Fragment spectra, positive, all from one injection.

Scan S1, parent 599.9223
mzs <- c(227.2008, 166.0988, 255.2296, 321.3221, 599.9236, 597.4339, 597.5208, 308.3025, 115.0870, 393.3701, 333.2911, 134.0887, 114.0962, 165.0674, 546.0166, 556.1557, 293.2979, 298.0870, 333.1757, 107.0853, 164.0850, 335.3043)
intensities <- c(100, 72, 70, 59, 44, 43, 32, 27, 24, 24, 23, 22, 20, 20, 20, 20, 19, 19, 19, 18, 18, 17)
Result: By mass alone: 115.0870 C5H11N2O+, 107.0853 C8H11+. Eluted at 9.0 min.

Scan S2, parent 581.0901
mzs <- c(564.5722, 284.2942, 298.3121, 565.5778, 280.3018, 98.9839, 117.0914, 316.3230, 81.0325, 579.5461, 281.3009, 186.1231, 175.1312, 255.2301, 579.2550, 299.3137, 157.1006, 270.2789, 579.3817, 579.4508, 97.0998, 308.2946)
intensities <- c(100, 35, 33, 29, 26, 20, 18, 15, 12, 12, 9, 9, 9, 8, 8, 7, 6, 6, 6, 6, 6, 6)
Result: By mass alone: 157.1006 C12H13+, 117.0914 C6H13O2+. Eluted at 9.0 min.

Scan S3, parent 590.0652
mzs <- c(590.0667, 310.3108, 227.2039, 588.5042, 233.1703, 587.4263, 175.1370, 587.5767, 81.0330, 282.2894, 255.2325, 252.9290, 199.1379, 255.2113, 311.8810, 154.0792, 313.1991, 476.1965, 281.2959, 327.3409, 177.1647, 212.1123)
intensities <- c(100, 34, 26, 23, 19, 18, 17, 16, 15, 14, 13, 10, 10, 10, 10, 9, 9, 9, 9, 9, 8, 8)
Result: Likely inorganic or metal-containing ion. A better scan would help confirm this. Eluted at 9.0 min.

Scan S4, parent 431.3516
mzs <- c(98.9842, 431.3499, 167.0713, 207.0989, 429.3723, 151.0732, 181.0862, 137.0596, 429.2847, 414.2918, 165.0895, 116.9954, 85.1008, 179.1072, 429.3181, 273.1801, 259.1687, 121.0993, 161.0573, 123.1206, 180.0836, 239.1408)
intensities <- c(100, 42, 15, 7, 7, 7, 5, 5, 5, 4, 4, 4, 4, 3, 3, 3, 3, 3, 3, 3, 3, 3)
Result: Best ion formula, uncertain: C28H47O3+. A better scan would help confirm this. Much of the strong signal is not assigned to this ion. Eluted at 9.1 min.

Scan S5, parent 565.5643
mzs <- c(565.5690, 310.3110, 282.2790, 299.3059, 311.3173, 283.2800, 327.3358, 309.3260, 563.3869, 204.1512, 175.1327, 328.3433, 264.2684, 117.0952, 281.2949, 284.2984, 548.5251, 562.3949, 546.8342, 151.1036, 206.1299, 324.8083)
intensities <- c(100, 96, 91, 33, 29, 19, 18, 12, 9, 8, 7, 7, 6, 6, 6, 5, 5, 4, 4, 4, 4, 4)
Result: Likely N-[2-(hexadecanoylamino)ethyl]octadecanamide, CCCCCCCCCCCCCCCCCC(=O)NCCNC(=O)CCCCCCCCCCCCCCC or a close isomer (C36H72N2O2, [M+H]+). Eluted at 9.1 min.
Chance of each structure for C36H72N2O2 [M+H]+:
  71% N-[2-(hexadecanoylamino)ethyl]octadecanamide, CCCCCCCCCCCCCCCCCC(=O)NCCNC(=O)CCCCCCCCCCCCCCC
  29% something else
Peaks:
  565.5690 = C36H73N2O2+ (precursor)
  327.3358 = C20H43N2O+
  310.3110 = C20H40NO+
  309.3260 = C20H41N2+
  299.3059 = C18H39N2O+
  282.2790 = C18H36NO+
  281.2949 = C18H37N2+
  264.2684 = C18H34N+

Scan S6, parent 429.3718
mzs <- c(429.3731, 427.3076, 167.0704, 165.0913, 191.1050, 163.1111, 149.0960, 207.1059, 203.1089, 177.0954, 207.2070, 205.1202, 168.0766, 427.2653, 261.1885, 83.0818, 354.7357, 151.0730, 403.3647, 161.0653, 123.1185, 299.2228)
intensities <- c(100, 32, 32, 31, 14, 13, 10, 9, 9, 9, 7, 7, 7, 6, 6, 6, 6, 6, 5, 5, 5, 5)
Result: Best ion formula, uncertain: C29H49O2+. Eluted at 9.1 min.

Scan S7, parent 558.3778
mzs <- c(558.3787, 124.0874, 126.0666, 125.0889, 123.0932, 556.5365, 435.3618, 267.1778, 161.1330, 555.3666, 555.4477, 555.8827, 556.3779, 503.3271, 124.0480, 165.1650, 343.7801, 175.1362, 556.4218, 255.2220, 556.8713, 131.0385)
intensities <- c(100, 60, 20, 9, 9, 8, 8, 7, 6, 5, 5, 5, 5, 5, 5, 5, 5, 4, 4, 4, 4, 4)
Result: By mass alone: 161.1330 C12H17+. Eluted at 9.1 min.

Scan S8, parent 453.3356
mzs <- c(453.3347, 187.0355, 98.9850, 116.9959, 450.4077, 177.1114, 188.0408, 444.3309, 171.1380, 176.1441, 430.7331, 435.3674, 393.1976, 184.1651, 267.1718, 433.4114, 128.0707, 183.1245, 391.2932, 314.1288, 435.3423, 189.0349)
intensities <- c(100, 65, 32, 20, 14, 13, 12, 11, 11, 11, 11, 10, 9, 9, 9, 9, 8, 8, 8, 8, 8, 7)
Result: Best ion formula, uncertain: C30H45O3+. A better scan would help confirm this. Much of the strong signal is not assigned to this ion. Eluted at 9.1 min.

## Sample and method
Sample origin: Homo sapiens
Instrument: maXis impact HD
Method: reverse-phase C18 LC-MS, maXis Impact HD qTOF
Material: stool (fecal swab)
Extract: 90% ethanol-water
Data set: American Gut Phase 1 - Metabolomics
Repository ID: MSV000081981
